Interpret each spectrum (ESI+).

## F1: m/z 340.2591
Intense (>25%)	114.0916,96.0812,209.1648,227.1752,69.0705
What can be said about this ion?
Assigned ions: 114.0916 C6H12NO+, 96.0812 C6H10N+. Ion formula probably C18H34N3O3+. (p = 0.59).
Ranked candidates for C18H33N3O3 [M+H]+: O=C1CCCCCNC(=O)CCCCCNC(=O)CCCCCN1: 0.39; something else: 0.61

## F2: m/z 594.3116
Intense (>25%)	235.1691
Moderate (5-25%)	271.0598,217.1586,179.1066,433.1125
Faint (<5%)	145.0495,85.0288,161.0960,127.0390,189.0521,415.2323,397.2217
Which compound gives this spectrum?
Assigned ions: 271.0598 C15H11O5+, 235.1691 C15H23O2+, 217.1586 C15H21O+. Ion formula probably C27H48NO13+. (p = 0.76).

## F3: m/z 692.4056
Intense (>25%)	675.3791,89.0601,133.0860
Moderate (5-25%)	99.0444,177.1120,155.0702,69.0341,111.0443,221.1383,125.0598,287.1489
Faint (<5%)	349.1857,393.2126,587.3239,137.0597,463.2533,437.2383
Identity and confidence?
Neutral losses: NH3 to 675.3791. Fragments: 675.3791 C30H59O16+, 99.0444 C5H7O2+, 89.0601 C4H9O2+. C30H62NO16+; most likely C30H58O16 as [M+NH4]+. No structure assigned. (p = 0.88).
Ranked candidates for C30H58O16 [M+NH4]+: OCCOCCOCCOCCOCCOCCOC1COC2C(OCCOCCOCCOCCOCCOCCO)COC12 (in silico): 0.08; O=C(O)CCCCC(=O)OCCOCCOCCOCCOCCOCCOCCOCCOCCOCCOCCOCCO: 0.04; O=C(CCCCC(=O)OCCOCCOCCOCCOCCOCCO)OCCOCCOCCOCCOCCOCCO (in silico): 0.03; something else: 0.85

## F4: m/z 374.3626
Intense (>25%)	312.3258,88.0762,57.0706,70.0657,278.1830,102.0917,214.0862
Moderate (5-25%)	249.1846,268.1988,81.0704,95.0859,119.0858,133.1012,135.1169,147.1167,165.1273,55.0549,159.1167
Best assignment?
Main product ions: 312.3258 C20H42NO+, 88.0762 C4H10NO+, 70.0657 C4H8N+, 57.0706 C4H9+. Ion formula probably C22H48NO3+. (p = 0.58).
Ranked candidates for C22H47NO3 [M+H]+: 2-[hexadecyl-[2-(2-hydroxyethoxy)ethyl]amino]ethanol, CCCCCCCCCCCCCCCCN(CCO)CCOCCO: 0.50; something else: 0.50

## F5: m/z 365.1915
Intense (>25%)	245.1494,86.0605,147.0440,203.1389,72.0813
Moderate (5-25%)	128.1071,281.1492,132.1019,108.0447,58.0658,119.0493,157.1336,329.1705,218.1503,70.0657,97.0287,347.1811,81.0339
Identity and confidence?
Neutral losses: C6H10O5 to 203.1389. Peaks explained: 245.1494 C11H21N2O4+, 203.1389 C9H19N2O3+, 147.0440 C9H7O2+, 128.1071 C7H14NO+, 86.0605 C4H8NO+, 72.0813 C4H10N+. C15H29N2O8+; most likely C15H28N2O8 as [M+H]+. No structure assigned. (p = 0.88).

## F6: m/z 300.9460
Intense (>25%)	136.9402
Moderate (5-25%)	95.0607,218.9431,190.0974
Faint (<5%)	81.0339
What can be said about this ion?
Reads as inorganic or metal-containing ion. (p = 0.65).

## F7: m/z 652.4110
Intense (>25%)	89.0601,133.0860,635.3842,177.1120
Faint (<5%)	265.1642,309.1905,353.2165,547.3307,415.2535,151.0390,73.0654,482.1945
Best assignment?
Neutral losses: NH3 to 635.3842. Fragments: 635.3842 C28H59O15+, 177.1120 C8H17O4+, 89.0601 C4H9O2+. [M+NH4]+ of C28H58O15, probably HO-PEG14-OH, OCCOCCOCCOCCOCCOCCOCCOCCOCCOCCOCCOCCOCCOCCO. (p = 0.83).
Ranked candidates for C28H58O15 [M+NH4]+: HO-PEG14-OH, OCCOCCOCCOCCOCCOCCOCCOCCOCCOCCOCCOCCOCCOCCO: 0.83; something else: 0.17

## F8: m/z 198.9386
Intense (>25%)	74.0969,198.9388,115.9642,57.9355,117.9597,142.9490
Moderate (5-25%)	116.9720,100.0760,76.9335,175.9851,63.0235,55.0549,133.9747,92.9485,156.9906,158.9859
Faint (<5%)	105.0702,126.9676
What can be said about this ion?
Reads as inorganic or metal-containing ion. (p = 0.65).
